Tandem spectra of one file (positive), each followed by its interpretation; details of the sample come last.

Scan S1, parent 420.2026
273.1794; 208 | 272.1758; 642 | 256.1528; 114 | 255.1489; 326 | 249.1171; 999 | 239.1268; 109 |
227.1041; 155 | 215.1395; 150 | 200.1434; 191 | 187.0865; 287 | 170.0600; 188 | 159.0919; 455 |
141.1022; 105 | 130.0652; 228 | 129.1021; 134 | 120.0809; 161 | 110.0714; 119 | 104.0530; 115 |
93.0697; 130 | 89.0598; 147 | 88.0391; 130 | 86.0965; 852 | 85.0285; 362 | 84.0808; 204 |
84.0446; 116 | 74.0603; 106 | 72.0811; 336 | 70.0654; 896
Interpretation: Low-mass fragments fit 159.0919 C10H11N2+, 141.1022 C7H13N2O+, 130.0652 C9H8N+, 129.1021 C6H13N2O+, 120.0809 C8H10N+, 110.0714 C5H8N3+, 93.0697 C7H9+, 89.0598 C4H9O2+, 88.0391 C3H6NO2+, 86.0965 C5H12N+, 85.0285 C4H5O2+, 84.0808 C5H10N+, 84.0446 C4H6NO+, 74.0603 C3H8NO+, 72.0811 C4H10N+, 70.0654 C4H8N+. No formula scored well. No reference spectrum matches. tR 2.7 min.

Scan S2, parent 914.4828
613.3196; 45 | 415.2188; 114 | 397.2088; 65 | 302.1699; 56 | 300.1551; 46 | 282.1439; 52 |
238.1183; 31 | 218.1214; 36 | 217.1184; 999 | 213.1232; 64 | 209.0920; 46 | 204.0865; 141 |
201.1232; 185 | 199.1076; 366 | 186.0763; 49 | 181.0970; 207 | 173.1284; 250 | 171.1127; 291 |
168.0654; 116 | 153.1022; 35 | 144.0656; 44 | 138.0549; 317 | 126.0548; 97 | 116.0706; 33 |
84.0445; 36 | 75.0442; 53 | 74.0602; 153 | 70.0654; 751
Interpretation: Low-mass fragments fit 173.1284 C8H17N2O2+, 171.1127 C8H15N2O2+, 168.0654 C8H10NO3+, 138.0549 C7H8NO2+, 126.0548 C6H8NO2+, 75.0442 C3H7O2+, 74.0602 C3H8NO+, 70.0654 C4H8N+. No formula scored well. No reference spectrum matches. tR 2.3 min.

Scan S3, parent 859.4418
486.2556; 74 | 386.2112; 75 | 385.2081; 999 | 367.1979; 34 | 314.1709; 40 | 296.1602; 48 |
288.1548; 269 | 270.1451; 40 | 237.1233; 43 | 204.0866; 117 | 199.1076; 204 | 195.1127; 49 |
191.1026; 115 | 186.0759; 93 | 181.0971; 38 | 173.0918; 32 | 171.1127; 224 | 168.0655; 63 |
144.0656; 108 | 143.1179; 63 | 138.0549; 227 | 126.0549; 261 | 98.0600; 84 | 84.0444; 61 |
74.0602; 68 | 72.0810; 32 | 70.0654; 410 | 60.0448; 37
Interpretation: Low-mass fragments fit 171.1127 C8H15N2O2+, 168.0655 C8H10NO3+, 144.0656 C6H10NO3+, 143.1179 C7H15N2O+, 138.0549 C7H8NO2+, 126.0549 C6H8NO2+, 98.0600 C5H8NO+, 84.0444 C4H6NO+, 74.0602 C3H8NO+, 70.0654 C4H8N+. No formula scored well. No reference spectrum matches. tR 2.4 min.

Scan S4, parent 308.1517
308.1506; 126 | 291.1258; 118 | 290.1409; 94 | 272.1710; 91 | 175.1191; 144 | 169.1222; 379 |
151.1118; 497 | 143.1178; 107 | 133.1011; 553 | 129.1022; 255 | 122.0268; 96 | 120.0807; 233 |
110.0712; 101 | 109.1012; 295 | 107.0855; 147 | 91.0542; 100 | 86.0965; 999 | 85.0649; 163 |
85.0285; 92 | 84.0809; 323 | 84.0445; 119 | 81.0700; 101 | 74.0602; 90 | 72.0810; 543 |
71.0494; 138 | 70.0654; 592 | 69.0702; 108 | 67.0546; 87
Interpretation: C13H26NO5S+; most likely C13H25NO5S as [M+H]+. No structure assigned. A better scan would help confirm this. tR 2.6 min.
Peak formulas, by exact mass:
- m/z 308.1506 C13H26NO5S+ precursor
- m/z 291.1258 C13H23O5S+ loss of NH3
- m/z 169.1222 C10H17O2+ loss of C3H9NO3S
- m/z 151.1118 C10H15O+ loss of C3H11NO4S
- m/z 133.1011 C10H13+ loss of C3H13NO5S
- m/z 122.0268 C3H8NO2S+ loss of C10H18O3
- m/z 120.0807 C8H10N+ loss of C5H16O5S
- m/z 109.1012 C8H13+ loss of C5H13NO5S
- m/z 107.0855 C8H11+
- m/z 91.0542 C7H7+
- m/z 86.0965 C5H12N+
- m/z 85.0649 C5H9O+
- m/z 85.0285 C4H5O2+
- m/z 84.0809 C5H10N+
- m/z 84.0445 C4H6NO+
- m/z 81.0700 C6H9+
- m/z 74.0602 C3H8NO+
- m/z 72.0810 C4H10N+
- m/z 71.0494 C4H7O+
- m/z 70.0654 C4H8N+
- m/z 69.0702 C5H9+
- m/z 67.0546 C5H7+

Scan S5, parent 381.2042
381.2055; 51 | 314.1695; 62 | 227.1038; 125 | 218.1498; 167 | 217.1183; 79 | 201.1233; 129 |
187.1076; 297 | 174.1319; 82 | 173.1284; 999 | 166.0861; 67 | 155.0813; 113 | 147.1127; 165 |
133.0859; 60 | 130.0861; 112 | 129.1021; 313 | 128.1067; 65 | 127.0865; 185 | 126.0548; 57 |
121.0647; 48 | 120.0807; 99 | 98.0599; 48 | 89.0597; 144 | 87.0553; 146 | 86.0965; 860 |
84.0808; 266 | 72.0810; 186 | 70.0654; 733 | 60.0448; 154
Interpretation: Low-mass fragments fit 173.1284 C8H17N2O2+, 155.0813 C7H11N2O2+, 147.1127 C6H15N2O2+, 133.0859 C6H13O3+, 130.0861 C6H12NO2+, 129.1021 C6H13N2O+, 128.1067 C7H14NO+, 127.0865 C6H11N2O+, 126.0548 C6H8NO2+, 120.0807 C8H10N+, 89.0597 C4H9O2+, 87.0553 C3H7N2O+, 86.0965 C5H12N+, 84.0808 C5H10N+, 72.0810 C4H10N+, 70.0654 C4H8N+, 60.0448 C2H6NO+. No formula scored well. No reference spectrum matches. tR 2.6 min.

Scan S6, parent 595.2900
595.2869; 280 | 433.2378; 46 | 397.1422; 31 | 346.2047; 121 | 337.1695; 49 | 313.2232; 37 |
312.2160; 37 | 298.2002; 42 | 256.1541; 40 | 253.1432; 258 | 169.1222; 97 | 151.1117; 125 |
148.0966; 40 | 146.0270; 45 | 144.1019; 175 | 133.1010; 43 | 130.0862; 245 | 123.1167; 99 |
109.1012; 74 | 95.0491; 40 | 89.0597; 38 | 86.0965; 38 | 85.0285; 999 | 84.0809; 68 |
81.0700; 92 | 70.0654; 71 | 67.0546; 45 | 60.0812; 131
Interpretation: Low-mass fragments fit 169.1222 C10H17O2+, 151.1117 C10H15O+, 144.1019 C7H14NO2+, 130.0862 C6H12NO2+, 123.1167 C9H15+, 109.1012 C8H13+, 85.0285 C4H5O2+, 84.0809 C5H10N+, 81.0700 C6H9+, 70.0654 C4H8N+, 60.0812 C3H10N+. No formula scored well. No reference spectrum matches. tR 3.1 min.

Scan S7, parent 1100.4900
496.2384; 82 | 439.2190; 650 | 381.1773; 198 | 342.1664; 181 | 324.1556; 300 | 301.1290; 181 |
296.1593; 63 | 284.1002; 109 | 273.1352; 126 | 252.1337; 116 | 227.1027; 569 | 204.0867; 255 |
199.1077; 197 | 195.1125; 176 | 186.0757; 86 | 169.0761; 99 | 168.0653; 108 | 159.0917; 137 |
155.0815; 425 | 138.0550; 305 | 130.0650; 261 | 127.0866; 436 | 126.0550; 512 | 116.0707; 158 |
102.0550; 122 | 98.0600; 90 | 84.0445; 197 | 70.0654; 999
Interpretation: Low-mass fragments fit 168.0653 C8H10NO3+, 159.0917 C10H11N2+, 155.0815 C7H11N2O2+, 138.0550 C7H8NO2+, 130.0650 C9H8N+, 127.0866 C6H11N2O+, 126.0550 C6H8NO2+, 116.0707 C5H10NO2+, 102.0550 C4H8NO2+, 98.0600 C5H8NO+, 84.0445 C4H6NO+, 70.0654 C4H8N+. No formula scored well. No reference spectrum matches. tR 2.9 min.

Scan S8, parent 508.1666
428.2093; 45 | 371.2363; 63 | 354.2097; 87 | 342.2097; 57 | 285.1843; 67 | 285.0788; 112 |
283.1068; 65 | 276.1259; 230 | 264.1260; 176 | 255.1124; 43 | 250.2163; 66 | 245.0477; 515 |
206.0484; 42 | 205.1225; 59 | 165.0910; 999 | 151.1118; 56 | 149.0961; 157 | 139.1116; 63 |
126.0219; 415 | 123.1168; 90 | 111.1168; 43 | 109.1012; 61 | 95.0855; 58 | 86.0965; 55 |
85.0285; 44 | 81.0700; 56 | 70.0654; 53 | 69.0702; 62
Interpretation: C21H34NO9S2+; most likely C21H33NO9S2 as [M+H]+. No structure assigned. tR 3.3 min.
Possible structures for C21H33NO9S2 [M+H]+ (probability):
- Cc1c(C)c2c(c(C)c1OS(=O)(=O)O)CCC(C)(CCCC(C)C(=O)NCCS(=O)(=O)O)O2 (in silico) (17%)
- CC(=CCc1c(C)c(OS(=O)(=O)O)c(C)c(C)c1O)CCCC(C)C(=O)NCCS(=O)(=O)O (in silico) (3%)
- something else (80%)
Peak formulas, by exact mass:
- m/z 428.2093 C21H34NO6S+ loss of SO3
- m/z 354.2097 C19H32NO3S+ loss of C2H2O6S
- m/z 342.2097 C18H32NO3S+ loss of C3H2O6S
- m/z 285.1843 C19H25O2+
- m/z 285.0788 C13H17O5S+
- m/z 276.1259 C12H22NO4S+
- m/z 264.1260 C11H22NO4S+
- m/z 250.2163 C16H28NO+
- m/z 245.0477 C10H13O5S+
- m/z 206.0484 C7H12NO4S+
- m/z 205.1225 C13H17O2+
- m/z 165.0910 C10H13O2+
- m/z 151.1118 C10H15O+
- m/z 149.0961 C10H13O+
- m/z 139.1116 C9H15O+
- m/z 126.0219 C2H8NO3S+
- m/z 123.1168 C9H15+
- m/z 111.1168 C8H15+
- m/z 109.1012 C8H13+
- m/z 95.0855 C7H11+
- m/z 86.0965 C5H12N+
- m/z 85.0285 C4H5O2+
- m/z 81.0700 C6H9+
- m/z 70.0654 C4H8N+
- m/z 69.0702 C5H9+

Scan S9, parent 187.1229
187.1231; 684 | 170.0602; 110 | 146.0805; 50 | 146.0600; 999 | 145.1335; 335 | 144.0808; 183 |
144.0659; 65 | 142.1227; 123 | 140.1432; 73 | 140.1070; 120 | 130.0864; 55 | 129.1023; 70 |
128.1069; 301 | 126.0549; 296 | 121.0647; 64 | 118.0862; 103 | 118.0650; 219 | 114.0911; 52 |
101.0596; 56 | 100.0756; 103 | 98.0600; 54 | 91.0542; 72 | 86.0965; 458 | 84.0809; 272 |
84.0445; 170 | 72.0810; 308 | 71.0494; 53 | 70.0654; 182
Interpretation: Tentative composition C12H15N2+. Some main peaks are unassigned, so the spectrum may be mixed. tR 2.6 min.

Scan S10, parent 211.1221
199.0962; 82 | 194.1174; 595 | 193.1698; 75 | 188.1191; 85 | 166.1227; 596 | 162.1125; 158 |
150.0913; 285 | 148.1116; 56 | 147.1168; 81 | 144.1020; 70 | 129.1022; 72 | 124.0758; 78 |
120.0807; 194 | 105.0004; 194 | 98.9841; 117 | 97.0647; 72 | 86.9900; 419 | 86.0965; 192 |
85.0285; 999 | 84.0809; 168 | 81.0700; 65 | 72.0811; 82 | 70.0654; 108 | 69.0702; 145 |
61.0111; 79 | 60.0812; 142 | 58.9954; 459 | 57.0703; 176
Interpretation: Low-mass fragments fit 166.1227 C10H16NO+, 150.0913 C9H12NO+, 148.1116 C10H14N+, 147.1168 C11H15+, 144.1020 C7H14NO2+, 120.0807 C8H10N+, 86.0965 C5H12N+, 84.0809 C5H10N+, 81.0700 C6H9+, 72.0811 C4H10N+, 70.0654 C4H8N+, 69.0702 C5H9+, 60.0812 C3H10N+, 57.0703 C4H9+. No formula scored well. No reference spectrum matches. tR 3.1 min.

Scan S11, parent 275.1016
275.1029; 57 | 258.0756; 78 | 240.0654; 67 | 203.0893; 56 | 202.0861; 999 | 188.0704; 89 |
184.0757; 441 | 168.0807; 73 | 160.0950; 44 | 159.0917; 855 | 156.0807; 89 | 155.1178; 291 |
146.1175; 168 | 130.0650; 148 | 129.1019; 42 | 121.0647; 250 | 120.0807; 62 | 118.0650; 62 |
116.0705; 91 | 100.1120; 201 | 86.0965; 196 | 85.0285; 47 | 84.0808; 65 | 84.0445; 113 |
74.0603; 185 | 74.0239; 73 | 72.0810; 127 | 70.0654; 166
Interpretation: Formula candidates: C14H15N2O4+ 0.77. Top candidate: [M+H]+ of C14H14N2O4. Assuming C14H15N2O4+: fragments: 258.0756 C14H12NO4+, 240.0654 C14H10NO3+, 202.0861 C12H12NO2+, 188.0704 C11H10NO2+, 184.0757 C12H10NO+, 168.0807 C12H10N+, 159.0917 C10H11N2+, 156.0807 C11H10N+, 130.0650 C9H8N+, 121.0647 C8H9O+, 120.0807 C8H10N+, 118.0650 C8H8N+, 116.0705 C5H10NO2+, 85.0285 C4H5O2+, 84.0808 C5H10N+, 84.0445 C4H6NO+, 74.0603 C3H8NO+, 74.0239 C2H4NO2+, 72.0810 C4H10N+, 70.0654 C4H8N+. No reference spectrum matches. tR 2.3 min.

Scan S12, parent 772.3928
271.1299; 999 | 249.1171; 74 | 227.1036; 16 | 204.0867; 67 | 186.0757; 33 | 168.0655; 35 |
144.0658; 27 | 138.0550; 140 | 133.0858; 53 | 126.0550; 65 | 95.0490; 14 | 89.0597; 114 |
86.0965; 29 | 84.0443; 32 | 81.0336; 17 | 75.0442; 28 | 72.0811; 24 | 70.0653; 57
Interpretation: Tentative composition C32H63NNaO18+. This ion alone may not settle the call. tR 2.8 min.
Peak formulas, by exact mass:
- m/z 204.0867 C8H14NO5+
- m/z 138.0550 C7H8NO2+
- m/z 133.0858 C6H13O3+
- m/z 126.0550 C6H8NO2+
- m/z 89.0597 C4H9O2+
- m/z 70.0653 C4H8N+

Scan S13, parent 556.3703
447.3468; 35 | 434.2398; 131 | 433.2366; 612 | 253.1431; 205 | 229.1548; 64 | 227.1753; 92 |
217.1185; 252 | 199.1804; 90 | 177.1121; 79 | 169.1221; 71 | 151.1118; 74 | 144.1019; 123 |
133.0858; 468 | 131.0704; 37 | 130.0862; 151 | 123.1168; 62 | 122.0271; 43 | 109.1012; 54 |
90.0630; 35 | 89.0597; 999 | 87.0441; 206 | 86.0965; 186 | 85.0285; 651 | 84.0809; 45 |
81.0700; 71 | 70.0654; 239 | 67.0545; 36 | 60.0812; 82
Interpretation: C27H50N5O7+; most likely C27H49N5O7 as [M+H]+. No structure assigned. Class: Polypeptides. A better scan would help confirm this. tR 3.2 min.
Peak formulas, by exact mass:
- m/z 253.1431 C14H21O4+
- m/z 229.1548 C11H21N2O3+
- m/z 227.1753 C12H23N2O2+
- m/z 217.1185 C9H17N2O4+
- m/z 199.1804 C11H23N2O+
- m/z 169.1221 C10H17O2+
- m/z 151.1118 C10H15O+
- m/z 144.1019 C7H14NO2+
- m/z 130.0862 C6H12NO2+
- m/z 123.1168 C9H15+
- m/z 109.1012 C8H13+
- m/z 87.0441 C4H7O2+
- m/z 86.0965 C5H12N+
- m/z 85.0285 C4H5O2+
- m/z 84.0809 C5H10N+
- m/z 81.0700 C6H9+
- m/z 70.0654 C4H8N+
- m/z 60.0812 C3H10N+

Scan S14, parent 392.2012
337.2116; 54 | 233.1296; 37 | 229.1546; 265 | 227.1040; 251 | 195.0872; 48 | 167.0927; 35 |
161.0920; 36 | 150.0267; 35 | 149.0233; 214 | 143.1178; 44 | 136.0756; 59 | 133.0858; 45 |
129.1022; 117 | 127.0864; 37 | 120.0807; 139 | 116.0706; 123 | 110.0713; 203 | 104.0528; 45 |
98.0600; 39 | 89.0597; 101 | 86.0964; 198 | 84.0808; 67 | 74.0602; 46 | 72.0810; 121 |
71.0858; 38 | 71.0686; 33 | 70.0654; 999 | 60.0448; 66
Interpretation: Low-mass fragments fit 136.0756 C8H10NO+, 129.1022 C6H13N2O+, 120.0807 C8H10N+, 116.0706 C5H10NO2+, 110.0713 C5H8N3+, 89.0597 C4H9O2+, 86.0964 C5H12N+, 84.0808 C5H10N+, 72.0810 C4H10N+, 70.0654 C4H8N+, 60.0448 C2H6NO+. No formula scored well. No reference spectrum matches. tR 2.6 min.

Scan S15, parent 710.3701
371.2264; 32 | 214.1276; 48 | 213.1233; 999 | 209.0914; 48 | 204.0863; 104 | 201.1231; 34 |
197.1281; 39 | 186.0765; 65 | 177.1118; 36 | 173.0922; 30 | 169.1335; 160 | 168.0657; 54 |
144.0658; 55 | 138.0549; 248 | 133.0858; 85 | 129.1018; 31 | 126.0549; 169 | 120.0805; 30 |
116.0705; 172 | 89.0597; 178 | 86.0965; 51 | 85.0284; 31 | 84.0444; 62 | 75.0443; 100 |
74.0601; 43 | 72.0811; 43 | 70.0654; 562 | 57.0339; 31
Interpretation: Low-mass fragments fit 169.1335 C9H17N2O+, 168.0657 C8H10NO3+, 144.0658 C6H10NO3+, 138.0549 C7H8NO2+, 133.0858 C6H13O3+, 126.0549 C6H8NO2+, 116.0705 C5H10NO2+, 89.0597 C4H9O2+, 86.0965 C5H12N+, 84.0444 C4H6NO+, 75.0443 C3H7O2+, 70.0654 C4H8N+. Formula candidates: C31H56N3O15+ 0.13. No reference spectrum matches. tR 2.4 min.

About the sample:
Organism: Homo sapiens
Mass spectrometer: Q Exactive
Study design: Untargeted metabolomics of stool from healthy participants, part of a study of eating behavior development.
Extract: ethanol-water (9:1)
Material: stool
Method: C18 RP-UHPLC, Q Exactive, positive mode
Clinical group: healthy
Title: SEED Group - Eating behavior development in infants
